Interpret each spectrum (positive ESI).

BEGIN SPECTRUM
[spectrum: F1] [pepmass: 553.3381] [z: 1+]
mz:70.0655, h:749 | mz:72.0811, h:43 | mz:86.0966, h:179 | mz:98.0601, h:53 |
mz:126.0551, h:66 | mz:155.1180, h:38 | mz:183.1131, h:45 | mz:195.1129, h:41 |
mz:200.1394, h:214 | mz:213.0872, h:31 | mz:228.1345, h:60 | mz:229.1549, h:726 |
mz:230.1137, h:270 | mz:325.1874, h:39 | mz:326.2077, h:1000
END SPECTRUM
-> By mass alone: 126.0551 C6H8NO2+, 98.0601 C5H8NO+, 86.0966 C5H12N+, 70.0655 C4H8N+. Commonly read as 86.0966 (leucine or isoleucine immonium), 70.0655 (proline immonium), though other structures fit. Formula: undetermined. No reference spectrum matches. Retention 271 s.

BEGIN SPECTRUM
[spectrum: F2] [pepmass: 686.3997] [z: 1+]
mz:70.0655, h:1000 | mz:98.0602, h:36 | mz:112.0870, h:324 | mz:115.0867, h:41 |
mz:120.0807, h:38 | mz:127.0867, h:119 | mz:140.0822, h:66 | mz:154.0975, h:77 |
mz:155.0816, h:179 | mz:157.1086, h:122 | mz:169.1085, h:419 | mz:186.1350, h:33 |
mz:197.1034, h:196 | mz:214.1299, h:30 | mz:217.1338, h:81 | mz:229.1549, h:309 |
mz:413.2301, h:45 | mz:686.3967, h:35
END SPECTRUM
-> [M+H]+ of C33H51N9O7; a weak lead is CCC(C)C(NC(=O)C1CCCN1C(=O)C(Cc1ccccc1)NC(=O)C1CCCN1C(=O)CNC(=O)C(N)CCCNC(=N)N)C(=O)O or something close to it. Likely class: Polypeptides. Retention 274 s.
Peak assignments: m/z 70.0655 C4H8N+ | m/z 112.0870 C5H10N3+ | m/z 115.0867 C5H11N2O+ | m/z 127.0867 C6H11N2O+ | m/z 140.0822 C6H10N3O+ | m/z 154.0975 C7H12N3O+ | m/z 155.0816 C7H11N2O2+ | m/z 157.1086 C6H13N4O+ | m/z 169.1085 C7H13N4O+ | m/z 197.1034 C8H13N4O2+ | m/z 217.1338 C13H17N2O+ | m/z 229.1549 C11H21N2O3+ | m/z 686.3967 precursor
Structure candidates for C33H51N9O7 [M+H]+, most likely first: CCC(C)C(NC(=O)C1CCCN1C(=O)C(Cc1ccccc1)NC(=O)C1CCCN1C(=O)CNC(=O)C(N)CCCNC(=N)N)C(=O)O 0.60 | not listed 0.40

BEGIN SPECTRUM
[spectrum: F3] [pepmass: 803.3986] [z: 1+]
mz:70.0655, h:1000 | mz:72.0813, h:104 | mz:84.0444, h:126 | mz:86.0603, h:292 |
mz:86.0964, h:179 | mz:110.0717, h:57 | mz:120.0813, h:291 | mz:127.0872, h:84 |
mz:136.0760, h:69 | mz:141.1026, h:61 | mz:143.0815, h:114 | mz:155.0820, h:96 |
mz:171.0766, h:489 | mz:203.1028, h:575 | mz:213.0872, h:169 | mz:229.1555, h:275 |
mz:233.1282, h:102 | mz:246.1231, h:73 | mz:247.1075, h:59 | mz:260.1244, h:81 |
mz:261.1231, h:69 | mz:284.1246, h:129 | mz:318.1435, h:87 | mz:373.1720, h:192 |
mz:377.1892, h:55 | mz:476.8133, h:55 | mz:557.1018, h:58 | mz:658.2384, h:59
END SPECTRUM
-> Likely formula C37H54N8O12 ([M+H]+, ion C37H55N8O12+). Likely class: Polypeptides. Retention 275 s.
Peak assignments: m/z 70.0655 C4H8N+ | m/z 72.0813 C4H10N+ | m/z 84.0444 C4H6NO+ | m/z 86.0603 C4H8NO+ | m/z 86.0964 C5H12N+ | m/z 110.0717 C5H8N3+ | m/z 120.0813 C8H10N+ | m/z 127.0872 C6H11N2O+ | m/z 136.0760 C8H10NO+ | m/z 141.1026 C7H13N2O+ | m/z 143.0815 C6H11N2O2+ | m/z 155.0820 C7H11N2O2+ | m/z 171.0766 C7H11N2O3+ | m/z 203.1028 C8H15N2O4+ | m/z 213.0872 C9H13N2O4+ | m/z 229.1555 C11H21N2O3+ | m/z 233.1282 C13H17N2O2+ | m/z 246.1231 C13H16N3O2+ | m/z 247.1075 C13H15N2O3+ | m/z 260.1244 C10H18N3O5+ | m/z 261.1231 C14H17N2O3+ | m/z 658.2384 C30H36N5O12+ (loss of C7H19N3)

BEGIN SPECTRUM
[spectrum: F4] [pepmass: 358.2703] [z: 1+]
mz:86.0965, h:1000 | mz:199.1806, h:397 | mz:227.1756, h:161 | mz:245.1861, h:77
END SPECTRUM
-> Likely formula C18H35N3O4 ([M+H]+, ion C18H36N3O4+). Retention 276 s.
Peak assignments: m/z 86.0965 C5H12N+ | m/z 199.1806 C11H23N2O+ (loss of C7H13NO3) | m/z 227.1756 C12H23N2O2+ (loss of C6H13NO2) | m/z 245.1861 C12H25N2O3+ (loss of C6H11NO)
Structure candidates for C18H35N3O4 [M+H]+, most likely first: Leu-leu-leu, CC(C)CC(N)C(=O)NC(CC(C)C)C(=O)NC(CC(C)C)C(=O)O 0.15 | Ile-Ile-Ile, CCC(C)C(N)C(=O)NC(C(=O)NC(C(=O)O)C(C)CC)C(C)CC 0.04 | not listed 0.81

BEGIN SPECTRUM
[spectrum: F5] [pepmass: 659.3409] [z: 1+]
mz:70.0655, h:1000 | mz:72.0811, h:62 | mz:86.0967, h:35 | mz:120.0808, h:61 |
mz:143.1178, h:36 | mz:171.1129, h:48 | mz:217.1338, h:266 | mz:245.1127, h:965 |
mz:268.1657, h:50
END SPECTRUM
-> Likely CC(NC(=O)C(N)C(C)C)C(=O)N1CCCC1C(=O)NC(Cc1ccccc1)C(=O)N1CCCC1C(=O)NC(CCC(=O)O)C(=O)O or a close isomer (C32H46N6O9, [M+H]+). Likely class: Carboxylic acids and derivatives. Retention 276 s.
Peak assignments: m/z 70.0655 C4H8N+ | m/z 72.0811 C4H10N+ | m/z 120.0808 C8H10N+ | m/z 171.1129 C8H15N2O2+ | m/z 217.1338 C13H17N2O+ | m/z 245.1127 C10H17N2O5+ | m/z 268.1657 C13H22N3O3+
Structure candidates for C32H46N6O9 [M+H]+, most likely first: CC(NC(=O)C(N)C(C)C)C(=O)N1CCCC1C(=O)NC(Cc1ccccc1)C(=O)N1CCCC1C(=O)NC(CCC(=O)O)C(=O)O 0.74 | not listed 0.26

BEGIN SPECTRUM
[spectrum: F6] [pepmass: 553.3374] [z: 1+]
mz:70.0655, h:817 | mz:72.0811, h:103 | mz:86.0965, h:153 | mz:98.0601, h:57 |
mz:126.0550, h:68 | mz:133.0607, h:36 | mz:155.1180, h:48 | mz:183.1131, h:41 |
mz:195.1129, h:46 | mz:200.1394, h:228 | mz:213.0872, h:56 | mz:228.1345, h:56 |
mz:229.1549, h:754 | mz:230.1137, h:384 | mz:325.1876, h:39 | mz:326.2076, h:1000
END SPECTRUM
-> By mass alone: 126.0550 C6H8NO2+, 98.0601 C5H8NO+, 86.0965 C5H12N+, 72.0811 C4H10N+, 70.0655 C4H8N+. Commonly read as 86.0965 (leucine or isoleucine immonium), 70.0655 (proline immonium), though other structures fit. Formula: undetermined. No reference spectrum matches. Retention 277 s.

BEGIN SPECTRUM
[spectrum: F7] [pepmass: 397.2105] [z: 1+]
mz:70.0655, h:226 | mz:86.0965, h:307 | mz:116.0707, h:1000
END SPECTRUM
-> Likely formula C18H28N4O6 ([M+H]+, ion C18H29N4O6+). Likely class: Polypeptides. Retention 277 s.
Peak assignments: m/z 70.0655 C4H8N+ | m/z 86.0965 C5H12N+ | m/z 116.0707 C5H10NO2+
Structure candidates for C18H28N4O6 [M+H]+, most likely first: CC(C)CC(NC(=O)CNC(=O)C1CCC(=O)N1)C(=O)N1CCCC1C(=O)O (in silico) 0.14 | CCC(C)C(NC(=O)CNC(=O)C1CCC(=O)N1)C(=O)N1CCCC1C(=O)O (in silico) 0.06 | not listed 0.80

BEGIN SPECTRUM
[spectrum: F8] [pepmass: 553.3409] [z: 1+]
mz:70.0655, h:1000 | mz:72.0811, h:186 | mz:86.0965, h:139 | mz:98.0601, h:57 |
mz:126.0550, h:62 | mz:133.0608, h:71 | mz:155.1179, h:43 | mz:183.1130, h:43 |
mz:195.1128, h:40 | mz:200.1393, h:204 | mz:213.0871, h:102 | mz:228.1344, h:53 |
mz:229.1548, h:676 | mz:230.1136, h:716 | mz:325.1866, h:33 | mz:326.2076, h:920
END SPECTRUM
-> By mass alone: 126.0550 C6H8NO2+, 98.0601 C5H8NO+, 86.0965 C5H12N+, 72.0811 C4H10N+, 70.0655 C4H8N+. Commonly read as 70.0655 (proline immonium), though other structures fit. Formula: undetermined. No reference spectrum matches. Retention 278 s.

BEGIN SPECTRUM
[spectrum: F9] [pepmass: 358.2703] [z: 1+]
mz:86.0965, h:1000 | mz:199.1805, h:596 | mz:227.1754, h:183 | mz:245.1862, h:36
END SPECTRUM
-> Likely formula C18H35N3O4 ([M+H]+, ion C18H36N3O4+). Retention 282 s.
Peak assignments: m/z 86.0965 C5H12N+ | m/z 199.1805 C11H23N2O+ (loss of C7H13NO3) | m/z 227.1754 C12H23N2O2+ (loss of C6H13NO2)
Structure candidates for C18H35N3O4 [M+H]+, most likely first: Leu-leu-leu, CC(C)CC(N)C(=O)NC(CC(C)C)C(=O)NC(CC(C)C)C(=O)O 0.15 | Ile-Ile-Ile, CCC(C)C(N)C(=O)NC(C(=O)NC(C(=O)O)C(C)CC)C(C)CC 0.04 | not listed 0.81

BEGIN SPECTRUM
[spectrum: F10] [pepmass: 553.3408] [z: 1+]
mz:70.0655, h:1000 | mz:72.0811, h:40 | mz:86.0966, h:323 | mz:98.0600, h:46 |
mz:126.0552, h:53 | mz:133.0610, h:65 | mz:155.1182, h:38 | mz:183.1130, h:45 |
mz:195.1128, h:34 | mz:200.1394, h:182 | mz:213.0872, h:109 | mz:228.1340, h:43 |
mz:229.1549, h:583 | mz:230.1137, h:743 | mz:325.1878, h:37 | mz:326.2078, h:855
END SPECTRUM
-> By mass alone: 126.0552 C6H8NO2+, 86.0966 C5H12N+, 70.0655 C4H8N+. Commonly read as 86.0966 (leucine or isoleucine immonium), 70.0655 (proline immonium), though other structures fit. Formula: undetermined. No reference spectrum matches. Retention 284 s.

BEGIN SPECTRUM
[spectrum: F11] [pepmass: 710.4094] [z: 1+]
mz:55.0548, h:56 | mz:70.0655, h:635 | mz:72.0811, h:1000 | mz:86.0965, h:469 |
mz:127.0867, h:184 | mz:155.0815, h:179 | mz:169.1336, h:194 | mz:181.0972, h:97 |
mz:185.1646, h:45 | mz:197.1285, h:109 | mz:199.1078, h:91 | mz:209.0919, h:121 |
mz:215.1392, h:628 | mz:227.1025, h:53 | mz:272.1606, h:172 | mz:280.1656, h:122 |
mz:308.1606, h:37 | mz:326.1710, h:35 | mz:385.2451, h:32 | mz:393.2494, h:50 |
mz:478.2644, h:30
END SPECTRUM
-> Likely CC(C)CC(NC(=O)C(NC(=O)C1CCCN1C(=O)C(N)CCC(=O)O)C(C)C)C(=O)NCC(=O)N1CCCC1C(=O)NC(C(=O)O)C(C)C or a close isomer (C33H55N7O10, [M+H]+). Retention 284 s.
Peak assignments: m/z 55.0548 C4H7+ | m/z 70.0655 C4H8N+ | m/z 72.0811 C4H10N+ | m/z 86.0965 C5H12N+ | m/z 127.0867 C6H11N2O+ | m/z 155.0815 C7H11N2O2+ | m/z 169.1336 C9H17N2O+ | m/z 181.0972 C9H13N2O2+ | m/z 185.1646 C10H21N2O+ | m/z 197.1285 C10H17N2O2+ | m/z 199.1078 C9H15N2O3+ | m/z 209.0919 C10H13N2O3+ | m/z 215.1392 C10H19N2O3+ | m/z 227.1025 C10H15N2O4+ | m/z 272.1606 C12H22N3O4+ | m/z 280.1656 C14H22N3O3+
Structure candidates for C33H55N7O10 [M+H]+, most likely first: CC(C)CC(NC(=O)C(NC(=O)C1CCCN1C(=O)C(N)CCC(=O)O)C(C)C)C(=O)NCC(=O)N1CCCC1C(=O)NC(C(=O)O)C(C)C 0.74 | not listed 0.26

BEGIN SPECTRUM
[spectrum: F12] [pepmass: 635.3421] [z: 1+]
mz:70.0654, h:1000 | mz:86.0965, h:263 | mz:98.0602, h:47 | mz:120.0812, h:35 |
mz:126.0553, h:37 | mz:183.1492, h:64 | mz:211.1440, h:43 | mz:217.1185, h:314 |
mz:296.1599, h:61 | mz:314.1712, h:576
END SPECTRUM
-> Best ion formula, uncertain: C30H47N6O9+. Retention 285 s.
Peak assignments: m/z 70.0654 C4H8N+ | m/z 86.0965 C5H12N+ | m/z 98.0602 C5H8NO+ | m/z 183.1492 C10H19N2O+ | m/z 211.1440 C11H19N2O2+ | m/z 217.1185 C9H17N2O4+ | m/z 296.1599 C14H22N3O4+ | m/z 314.1712 C14H24N3O5+

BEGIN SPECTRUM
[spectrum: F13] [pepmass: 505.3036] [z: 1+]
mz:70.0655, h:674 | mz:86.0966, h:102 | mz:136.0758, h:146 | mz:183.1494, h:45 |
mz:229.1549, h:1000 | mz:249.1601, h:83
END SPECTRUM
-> [M+H]+ of C26H40N4O6; a weak lead is CCC(C)C(NC(=O)C1CCCN1C(=O)C(NC(=O)C(N)Cc1ccc(O)cc1)C(C)CC)C(=O)O or something close to it. Retention 287 s.
Peak assignments: m/z 70.0655 C4H8N+ | m/z 86.0966 C5H12N+ | m/z 136.0758 C8H10NO+ | m/z 183.1494 C10H19N2O+ | m/z 229.1549 C11H21N2O3+ | m/z 249.1601 C14H21N2O2+

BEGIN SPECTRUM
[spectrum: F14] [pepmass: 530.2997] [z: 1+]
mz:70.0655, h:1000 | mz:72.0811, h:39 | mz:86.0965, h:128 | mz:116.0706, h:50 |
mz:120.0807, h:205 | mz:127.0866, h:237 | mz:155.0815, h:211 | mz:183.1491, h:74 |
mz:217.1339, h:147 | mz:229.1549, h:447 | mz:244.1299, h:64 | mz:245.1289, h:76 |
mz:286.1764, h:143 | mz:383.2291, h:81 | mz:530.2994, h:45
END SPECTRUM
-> [M+H]+ of C27H39N5O6; a weak lead is CCC(C)C(NC(=O)C1CCCN1C(=O)CNC(=O)C1CCCN1C(=O)C(N)Cc1ccccc1)C(=O)O or something close to it. Likely class: Polypeptides. Retention 287 s.
Peak assignments: m/z 70.0655 C4H8N+ | m/z 86.0965 C5H12N+ | m/z 116.0706 C5H10NO2+ | m/z 120.0807 C8H10N+ | m/z 127.0866 C6H11N2O+ | m/z 155.0815 C7H11N2O2+ | m/z 183.1491 C10H19N2O+ | m/z 217.1339 C13H17N2O+ | m/z 229.1549 C11H21N2O3+ | m/z 244.1299 C10H18N3O4+ | m/z 245.1289 C14H17N2O2+ | m/z 286.1764 C13H24N3O4+ | m/z 383.2291 C18H31N4O5+ (loss of C9H9NO) | m/z 530.2994 precursor
Structure candidates for C27H39N5O6 [M+H]+, most likely first: CCC(C)C(NC(=O)C1CCCN1C(=O)CNC(=O)C1CCCN1C(=O)C(N)Cc1ccccc1)C(=O)O 0.40 | CC(C)CC(NC(=O)C1CCCN1C(=O)CNC(=O)C1CCCN1C(=O)C(N)Cc1ccccc1)C(=O)O (in silico) 0.04 | not listed 0.56

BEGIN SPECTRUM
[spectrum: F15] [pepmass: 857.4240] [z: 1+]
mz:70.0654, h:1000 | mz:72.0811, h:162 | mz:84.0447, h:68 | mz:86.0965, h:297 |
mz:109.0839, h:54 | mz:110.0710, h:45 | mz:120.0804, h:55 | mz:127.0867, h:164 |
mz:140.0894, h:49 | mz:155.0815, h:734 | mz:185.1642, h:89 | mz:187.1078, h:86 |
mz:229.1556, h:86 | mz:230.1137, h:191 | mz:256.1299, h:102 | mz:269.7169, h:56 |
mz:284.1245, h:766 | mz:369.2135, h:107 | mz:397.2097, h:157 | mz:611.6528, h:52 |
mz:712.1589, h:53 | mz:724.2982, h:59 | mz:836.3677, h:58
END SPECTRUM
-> By mass alone: 155.0815 C7H11N2O2+, 127.0867 C6H11N2O+, 120.0804 C8H10N+, 86.0965 C5H12N+, 84.0447 C4H6NO+, 72.0811 C4H10N+, 70.0654 C4H8N+. Commonly read as 86.0965 (leucine or isoleucine immonium), 70.0654 (proline immonium), though other structures fit. Formula: undetermined. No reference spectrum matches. Retention 288 s.

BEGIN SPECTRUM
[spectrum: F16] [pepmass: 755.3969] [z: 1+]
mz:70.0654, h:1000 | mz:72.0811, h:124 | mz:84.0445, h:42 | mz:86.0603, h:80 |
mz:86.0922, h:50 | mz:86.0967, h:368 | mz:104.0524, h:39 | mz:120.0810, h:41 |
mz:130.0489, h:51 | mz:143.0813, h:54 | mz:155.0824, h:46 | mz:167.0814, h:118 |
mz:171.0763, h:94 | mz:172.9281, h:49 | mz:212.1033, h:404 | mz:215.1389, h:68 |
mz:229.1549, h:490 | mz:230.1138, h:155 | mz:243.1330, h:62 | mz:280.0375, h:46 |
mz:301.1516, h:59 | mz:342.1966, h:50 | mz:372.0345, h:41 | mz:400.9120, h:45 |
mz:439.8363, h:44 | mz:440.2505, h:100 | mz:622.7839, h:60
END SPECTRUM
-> Likely formula C33H54N8O12 ([M+H]+, ion C33H55N8O12+). This scan alone may not settle the call. Retention 288 s.
Peak assignments: m/z 70.0654 C4H8N+ | m/z 72.0811 C4H10N+ | m/z 84.0445 C4H6NO+ | m/z 86.0603 C4H8NO+ | m/z 86.0967 C5H12N+ | m/z 120.0810 C8H10N+ | m/z 143.0813 C6H11N2O2+ | m/z 155.0824 C7H11N2O2+ | m/z 167.0814 C8H11N2O2+ | m/z 171.0763 C7H11N2O3+ | m/z 212.1033 C9H14N3O3+ | m/z 215.1389 C10H19N2O3+ | m/z 229.1549 C11H21N2O3+ | m/z 230.1138 C9H16N3O4+ | m/z 342.1966 C23H24N3+ | m/z 372.0345 C17H10NO9+

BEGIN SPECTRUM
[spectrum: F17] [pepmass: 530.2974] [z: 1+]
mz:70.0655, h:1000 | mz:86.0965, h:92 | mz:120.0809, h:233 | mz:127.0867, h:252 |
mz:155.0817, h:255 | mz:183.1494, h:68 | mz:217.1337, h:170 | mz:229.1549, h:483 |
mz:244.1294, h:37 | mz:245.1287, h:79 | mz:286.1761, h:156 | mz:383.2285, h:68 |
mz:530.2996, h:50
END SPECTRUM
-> [M+H]+ of C27H39N5O6; a weak lead is CCC(C)C(NC(=O)C1CCCN1C(=O)CNC(=O)C1CCCN1C(=O)C(N)Cc1ccccc1)C(=O)O or something close to it. Likely class: Polypeptides. Retention 289 s.
Peak assignments: m/z 70.0655 C4H8N+ | m/z 86.0965 C5H12N+ | m/z 120.0809 C8H10N+ | m/z 127.0867 C6H11N2O+ | m/z 155.0817 C7H11N2O2+ | m/z 183.1494 C10H19N2O+ | m/z 217.1337 C13H17N2O+ | m/z 229.1549 C11H21N2O3+ | m/z 245.1287 C14H17N2O2+ | m/z 286.1761 C13H24N3O4+ | m/z 383.2285 C18H31N4O5+ (loss of C9H9NO) | m/z 530.2996 precursor
Structure candidates for C27H39N5O6 [M+H]+, most likely first: CCC(C)C(NC(=O)C1CCCN1C(=O)CNC(=O)C1CCCN1C(=O)C(N)Cc1ccccc1)C(=O)O 0.40 | CC(C)CC(NC(=O)C1CCCN1C(=O)CNC(=O)C1CCCN1C(=O)C(N)Cc1ccccc1)C(=O)O (in silico) 0.04 | not listed 0.56

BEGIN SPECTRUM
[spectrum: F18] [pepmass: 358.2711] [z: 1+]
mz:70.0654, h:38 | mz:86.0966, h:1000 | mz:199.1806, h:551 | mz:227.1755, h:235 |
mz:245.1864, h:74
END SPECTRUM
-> Likely formula C18H35N3O4 ([M+H]+, ion C18H36N3O4+). Retention 292 s.
Peak assignments: m/z 86.0966 C5H12N+ | m/z 199.1806 C11H23N2O+ (loss of C7H13NO3) | m/z 227.1755 C12H23N2O2+ (loss of C6H13NO2) | m/z 245.1864 C12H25N2O3+ (loss of C6H11NO)
Structure candidates for C18H35N3O4 [M+H]+, most likely first: Leu-leu-leu, CC(C)CC(N)C(=O)NC(CC(C)C)C(=O)NC(CC(C)C)C(=O)O 0.15 | Ile-Ile-Ile, CCC(C)C(N)C(=O)NC(C(=O)NC(C(=O)O)C(C)CC)C(C)CC 0.04 | not listed 0.81

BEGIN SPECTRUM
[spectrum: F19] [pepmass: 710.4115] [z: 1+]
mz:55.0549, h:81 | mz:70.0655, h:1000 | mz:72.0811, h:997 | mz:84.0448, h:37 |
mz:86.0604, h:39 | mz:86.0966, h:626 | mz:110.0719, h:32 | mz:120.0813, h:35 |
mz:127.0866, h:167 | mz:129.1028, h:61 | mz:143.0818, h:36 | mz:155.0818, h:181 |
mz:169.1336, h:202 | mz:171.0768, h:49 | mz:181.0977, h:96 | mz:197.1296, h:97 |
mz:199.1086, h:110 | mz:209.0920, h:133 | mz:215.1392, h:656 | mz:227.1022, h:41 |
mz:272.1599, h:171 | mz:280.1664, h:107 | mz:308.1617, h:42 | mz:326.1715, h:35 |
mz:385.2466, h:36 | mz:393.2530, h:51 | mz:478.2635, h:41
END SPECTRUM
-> Likely CC(C)CC(NC(=O)C(NC(=O)C1CCCN1C(=O)C(N)CCC(=O)O)C(C)C)C(=O)NCC(=O)N1CCCC1C(=O)NC(C(=O)O)C(C)C or a close isomer (C33H55N7O10, [M+H]+). Retention 292 s.
Peak assignments: m/z 55.0549 C4H7+ | m/z 70.0655 C4H8N+ | m/z 72.0811 C4H10N+ | m/z 86.0966 C5H12N+ | m/z 127.0866 C6H11N2O+ | m/z 129.1028 C6H13N2O+ | m/z 155.0818 C7H11N2O2+ | m/z 169.1336 C9H17N2O+ | m/z 171.0768 C7H11N2O3+ | m/z 181.0977 C9H13N2O2+ | m/z 197.1296 C10H17N2O2+ | m/z 199.1086 C9H15N2O3+ | m/z 209.0920 C10H13N2O3+ | m/z 215.1392 C10H19N2O3+ | m/z 227.1022 C10H15N2O4+ | m/z 272.1599 C12H22N3O4+ | m/z 280.1664 C14H22N3O3+ | m/z 393.2530 C25H33N2O2+
Structure candidates for C33H55N7O10 [M+H]+, most likely first: CC(C)CC(NC(=O)C(NC(=O)C1CCCN1C(=O)C(N)CCC(=O)O)C(C)C)C(=O)NCC(=O)N1CCCC1C(=O)NC(C(=O)O)C(C)C 0.74 | not listed 0.26

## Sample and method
Species: Bacteroides thetaiotaomicron
Acquired on: Q Exactive
Preparation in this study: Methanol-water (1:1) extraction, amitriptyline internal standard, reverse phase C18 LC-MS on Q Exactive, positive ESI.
Medium: diluted BHI
Time: 24 h
Treatment: none (BHI only)
Setting: anaerobic
Strain: VPI-5482
Dose: 100 uL
Material: culture supernatant
Method: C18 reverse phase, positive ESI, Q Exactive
Extract: methanol-water (1:1)
Study: Bacteroides thetaiotaomicron
MassIVE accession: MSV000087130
